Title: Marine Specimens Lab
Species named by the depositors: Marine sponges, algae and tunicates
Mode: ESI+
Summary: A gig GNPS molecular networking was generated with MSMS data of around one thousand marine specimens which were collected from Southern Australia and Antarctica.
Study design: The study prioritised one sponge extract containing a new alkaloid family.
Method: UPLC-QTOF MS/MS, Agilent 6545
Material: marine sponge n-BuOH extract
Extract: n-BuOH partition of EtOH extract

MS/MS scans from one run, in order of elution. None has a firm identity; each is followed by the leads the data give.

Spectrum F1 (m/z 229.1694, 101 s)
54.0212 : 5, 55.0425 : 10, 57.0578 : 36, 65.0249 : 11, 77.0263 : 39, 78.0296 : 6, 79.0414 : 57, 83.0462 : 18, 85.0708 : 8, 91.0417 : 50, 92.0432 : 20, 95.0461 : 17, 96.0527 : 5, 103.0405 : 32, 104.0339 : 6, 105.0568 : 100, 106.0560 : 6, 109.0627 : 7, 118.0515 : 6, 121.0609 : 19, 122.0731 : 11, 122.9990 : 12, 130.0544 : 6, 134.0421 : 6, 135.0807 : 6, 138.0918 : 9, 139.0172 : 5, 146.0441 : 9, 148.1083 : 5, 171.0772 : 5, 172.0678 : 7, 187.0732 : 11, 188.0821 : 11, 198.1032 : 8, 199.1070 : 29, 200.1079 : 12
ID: Tentative formulas, best first: C15H21N2+ 0.62. If right, neutral C15H20N2, [M+H]+.

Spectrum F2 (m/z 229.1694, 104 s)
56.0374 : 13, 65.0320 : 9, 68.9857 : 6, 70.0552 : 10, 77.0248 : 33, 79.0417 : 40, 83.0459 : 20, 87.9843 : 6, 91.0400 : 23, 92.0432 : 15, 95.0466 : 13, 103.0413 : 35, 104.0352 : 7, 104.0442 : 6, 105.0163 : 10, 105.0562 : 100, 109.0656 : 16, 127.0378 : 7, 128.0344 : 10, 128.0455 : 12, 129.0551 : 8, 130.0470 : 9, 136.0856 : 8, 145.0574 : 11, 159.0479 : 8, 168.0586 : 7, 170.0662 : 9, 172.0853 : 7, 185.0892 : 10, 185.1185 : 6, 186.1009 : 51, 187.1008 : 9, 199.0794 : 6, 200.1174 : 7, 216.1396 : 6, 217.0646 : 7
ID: No annotation.

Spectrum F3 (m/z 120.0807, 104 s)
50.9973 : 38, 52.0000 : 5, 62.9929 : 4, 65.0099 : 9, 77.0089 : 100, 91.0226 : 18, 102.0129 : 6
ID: Ion formula C8H10N+; adduct and structure open. This scan alone may not settle the call. Some main peaks are unassigned, so the spectrum may be mixed.

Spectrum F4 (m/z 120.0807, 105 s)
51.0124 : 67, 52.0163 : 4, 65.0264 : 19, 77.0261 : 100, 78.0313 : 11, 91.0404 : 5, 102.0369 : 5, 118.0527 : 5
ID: Ion formula probably C8H10N+.

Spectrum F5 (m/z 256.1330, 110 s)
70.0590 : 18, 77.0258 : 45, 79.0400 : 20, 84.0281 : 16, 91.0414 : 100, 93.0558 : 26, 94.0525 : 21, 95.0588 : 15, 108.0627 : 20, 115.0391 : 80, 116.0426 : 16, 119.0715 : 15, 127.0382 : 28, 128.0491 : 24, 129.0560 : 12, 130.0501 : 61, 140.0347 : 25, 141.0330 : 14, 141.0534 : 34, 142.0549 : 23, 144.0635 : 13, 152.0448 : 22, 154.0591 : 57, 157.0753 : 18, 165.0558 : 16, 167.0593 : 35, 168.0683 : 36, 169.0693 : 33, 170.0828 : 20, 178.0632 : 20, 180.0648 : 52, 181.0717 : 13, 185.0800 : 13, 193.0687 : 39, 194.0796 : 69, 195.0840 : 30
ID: No confident match or formula.

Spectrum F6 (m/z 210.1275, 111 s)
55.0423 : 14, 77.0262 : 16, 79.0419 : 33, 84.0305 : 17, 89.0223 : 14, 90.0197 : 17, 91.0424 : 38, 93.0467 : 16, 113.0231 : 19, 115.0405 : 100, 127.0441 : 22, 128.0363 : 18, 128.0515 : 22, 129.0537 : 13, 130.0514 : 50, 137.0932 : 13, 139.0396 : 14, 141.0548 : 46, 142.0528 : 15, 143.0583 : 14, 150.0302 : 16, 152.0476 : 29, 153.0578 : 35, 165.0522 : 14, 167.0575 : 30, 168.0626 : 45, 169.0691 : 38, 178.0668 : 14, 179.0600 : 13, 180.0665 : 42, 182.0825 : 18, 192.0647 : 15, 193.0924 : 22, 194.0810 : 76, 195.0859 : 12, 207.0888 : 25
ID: Not annotated.

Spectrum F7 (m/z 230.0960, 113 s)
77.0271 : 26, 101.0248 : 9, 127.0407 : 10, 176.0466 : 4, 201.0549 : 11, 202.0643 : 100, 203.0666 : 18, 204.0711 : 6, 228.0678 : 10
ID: Tentative formulas, best first: C17H12N+ 0.78. Losses from the precursor: C2H4 to 202.0643.

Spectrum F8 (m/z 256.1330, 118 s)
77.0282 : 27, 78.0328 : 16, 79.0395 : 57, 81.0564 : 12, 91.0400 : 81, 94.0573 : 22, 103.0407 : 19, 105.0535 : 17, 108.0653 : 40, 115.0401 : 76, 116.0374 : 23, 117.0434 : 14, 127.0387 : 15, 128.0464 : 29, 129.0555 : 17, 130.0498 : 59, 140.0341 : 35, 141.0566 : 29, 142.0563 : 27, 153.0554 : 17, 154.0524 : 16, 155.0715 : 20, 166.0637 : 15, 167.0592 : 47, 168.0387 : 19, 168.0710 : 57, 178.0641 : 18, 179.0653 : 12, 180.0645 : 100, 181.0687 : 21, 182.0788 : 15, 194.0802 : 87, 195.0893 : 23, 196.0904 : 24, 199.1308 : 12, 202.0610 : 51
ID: Small ions: 108.0653 C3H10NO3+, 105.0535 C4H9O3+.

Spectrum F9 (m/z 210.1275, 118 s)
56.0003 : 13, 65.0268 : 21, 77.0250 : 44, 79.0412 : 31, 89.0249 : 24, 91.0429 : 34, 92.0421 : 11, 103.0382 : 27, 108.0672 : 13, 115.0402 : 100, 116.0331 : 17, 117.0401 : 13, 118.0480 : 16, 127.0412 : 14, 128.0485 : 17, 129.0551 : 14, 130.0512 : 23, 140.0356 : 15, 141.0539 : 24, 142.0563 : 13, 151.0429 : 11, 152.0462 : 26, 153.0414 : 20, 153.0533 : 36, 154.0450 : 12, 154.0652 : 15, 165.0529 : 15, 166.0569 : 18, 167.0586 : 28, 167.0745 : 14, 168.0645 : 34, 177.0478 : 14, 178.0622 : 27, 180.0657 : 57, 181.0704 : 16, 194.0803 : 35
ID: Losses from the precursor: C4H8 to 154.0652.

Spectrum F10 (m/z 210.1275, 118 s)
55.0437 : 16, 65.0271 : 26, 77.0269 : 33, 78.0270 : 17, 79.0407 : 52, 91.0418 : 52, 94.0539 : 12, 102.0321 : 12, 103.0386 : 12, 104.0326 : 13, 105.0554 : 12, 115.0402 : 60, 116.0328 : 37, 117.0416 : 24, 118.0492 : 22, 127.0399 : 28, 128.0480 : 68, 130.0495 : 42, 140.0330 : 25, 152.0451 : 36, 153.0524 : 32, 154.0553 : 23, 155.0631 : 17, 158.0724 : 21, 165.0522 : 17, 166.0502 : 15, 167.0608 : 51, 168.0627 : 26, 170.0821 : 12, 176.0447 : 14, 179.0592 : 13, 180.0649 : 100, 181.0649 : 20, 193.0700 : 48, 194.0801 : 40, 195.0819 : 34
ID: No confident match or formula.

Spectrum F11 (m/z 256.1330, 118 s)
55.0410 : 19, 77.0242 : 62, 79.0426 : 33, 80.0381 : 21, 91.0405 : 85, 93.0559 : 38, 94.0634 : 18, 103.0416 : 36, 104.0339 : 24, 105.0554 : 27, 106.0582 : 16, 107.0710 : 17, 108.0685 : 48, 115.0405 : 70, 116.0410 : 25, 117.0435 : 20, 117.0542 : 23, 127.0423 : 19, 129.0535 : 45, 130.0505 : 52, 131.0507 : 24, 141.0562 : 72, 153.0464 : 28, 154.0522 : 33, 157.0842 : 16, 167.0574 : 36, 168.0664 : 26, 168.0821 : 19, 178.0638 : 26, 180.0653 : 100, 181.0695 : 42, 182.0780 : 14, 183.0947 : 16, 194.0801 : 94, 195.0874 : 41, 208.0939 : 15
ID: Unassigned.

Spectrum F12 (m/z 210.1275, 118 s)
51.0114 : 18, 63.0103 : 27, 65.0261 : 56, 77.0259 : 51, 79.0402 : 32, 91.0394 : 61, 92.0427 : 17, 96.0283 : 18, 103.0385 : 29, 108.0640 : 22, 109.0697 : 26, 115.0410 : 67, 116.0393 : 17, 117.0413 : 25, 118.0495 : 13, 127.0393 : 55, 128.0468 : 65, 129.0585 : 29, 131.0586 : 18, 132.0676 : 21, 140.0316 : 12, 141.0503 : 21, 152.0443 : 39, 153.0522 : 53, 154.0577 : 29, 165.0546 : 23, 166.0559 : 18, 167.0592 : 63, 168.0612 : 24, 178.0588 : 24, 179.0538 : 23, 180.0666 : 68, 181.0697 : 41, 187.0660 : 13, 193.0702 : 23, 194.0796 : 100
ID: Not annotated.

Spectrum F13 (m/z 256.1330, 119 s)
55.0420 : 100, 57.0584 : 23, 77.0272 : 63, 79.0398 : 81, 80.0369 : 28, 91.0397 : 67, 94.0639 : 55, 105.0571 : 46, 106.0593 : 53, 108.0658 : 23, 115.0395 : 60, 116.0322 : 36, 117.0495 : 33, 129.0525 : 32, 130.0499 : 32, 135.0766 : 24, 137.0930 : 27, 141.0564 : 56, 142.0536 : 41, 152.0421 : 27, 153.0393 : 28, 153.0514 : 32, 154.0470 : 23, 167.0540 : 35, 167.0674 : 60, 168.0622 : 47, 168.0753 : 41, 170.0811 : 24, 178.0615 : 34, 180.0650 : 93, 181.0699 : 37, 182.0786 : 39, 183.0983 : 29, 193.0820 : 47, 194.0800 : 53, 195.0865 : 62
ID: Not annotated.

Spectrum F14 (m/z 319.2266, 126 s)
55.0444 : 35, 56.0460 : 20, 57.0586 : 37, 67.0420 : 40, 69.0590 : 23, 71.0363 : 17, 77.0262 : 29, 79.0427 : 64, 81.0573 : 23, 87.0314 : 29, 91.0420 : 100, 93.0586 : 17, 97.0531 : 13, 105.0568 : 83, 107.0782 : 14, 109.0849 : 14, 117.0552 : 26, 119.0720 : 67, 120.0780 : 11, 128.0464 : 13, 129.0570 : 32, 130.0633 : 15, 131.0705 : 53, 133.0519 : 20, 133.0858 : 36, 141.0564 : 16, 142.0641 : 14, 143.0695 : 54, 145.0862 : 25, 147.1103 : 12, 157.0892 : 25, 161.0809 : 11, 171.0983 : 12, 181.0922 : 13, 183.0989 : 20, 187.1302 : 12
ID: Ion formula C20H31O3+; adduct and structure open. This scan alone may not settle the call. Some main peaks are unassigned, so the spectrum may be mixed.

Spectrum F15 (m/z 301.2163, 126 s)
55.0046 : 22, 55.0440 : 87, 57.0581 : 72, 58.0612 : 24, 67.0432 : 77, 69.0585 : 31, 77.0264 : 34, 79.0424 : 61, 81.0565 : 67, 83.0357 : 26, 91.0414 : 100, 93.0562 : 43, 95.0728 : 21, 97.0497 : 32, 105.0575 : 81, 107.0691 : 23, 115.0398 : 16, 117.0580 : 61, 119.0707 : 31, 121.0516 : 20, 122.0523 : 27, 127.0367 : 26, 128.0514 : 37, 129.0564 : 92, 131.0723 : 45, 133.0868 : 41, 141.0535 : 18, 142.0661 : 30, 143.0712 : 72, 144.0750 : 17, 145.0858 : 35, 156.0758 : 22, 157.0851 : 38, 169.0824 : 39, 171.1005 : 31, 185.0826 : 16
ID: Ion formula C20H29O2+; adduct and structure open. This scan alone may not settle the call. Some main peaks are unassigned, so the spectrum may be mixed.

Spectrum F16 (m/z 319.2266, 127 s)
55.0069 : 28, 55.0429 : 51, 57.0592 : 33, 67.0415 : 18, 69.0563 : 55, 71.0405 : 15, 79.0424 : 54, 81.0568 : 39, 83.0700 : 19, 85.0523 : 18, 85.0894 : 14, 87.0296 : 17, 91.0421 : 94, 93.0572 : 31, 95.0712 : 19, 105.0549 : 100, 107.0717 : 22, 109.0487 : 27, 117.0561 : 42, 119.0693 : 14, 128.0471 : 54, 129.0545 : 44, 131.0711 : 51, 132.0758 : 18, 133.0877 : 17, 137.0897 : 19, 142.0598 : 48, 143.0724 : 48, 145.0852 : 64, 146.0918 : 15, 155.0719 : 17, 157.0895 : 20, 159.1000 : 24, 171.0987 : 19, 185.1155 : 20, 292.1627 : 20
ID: Ion formula C20H31O3+; adduct and structure open. This scan alone may not settle the call. Some main peaks are unassigned, so the spectrum may be mixed.
